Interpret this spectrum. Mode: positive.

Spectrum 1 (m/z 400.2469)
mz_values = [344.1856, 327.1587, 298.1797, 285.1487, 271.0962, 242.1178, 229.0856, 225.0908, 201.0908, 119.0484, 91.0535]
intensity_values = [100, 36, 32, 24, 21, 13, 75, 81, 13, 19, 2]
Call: Ion formula probably C24H34NO4+. Estimated probability 0.83. Retention 9.9 min.
Annotated peaks: 119.0484 C8H7O+; 201.0908 C13H13O2+; 225.0908 C15H13O2+; 229.0856 C14H13O3+; 271.0962 C16H15O4+; 298.1797 C19H24NO2+; 327.1587 C20H23O4+

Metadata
Species: Montastraea cavernosa
Mass spectrometer: impact II
Preparation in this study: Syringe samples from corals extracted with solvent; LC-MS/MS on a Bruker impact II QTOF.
Treatment: control paste
Material: coral syringe sample
Data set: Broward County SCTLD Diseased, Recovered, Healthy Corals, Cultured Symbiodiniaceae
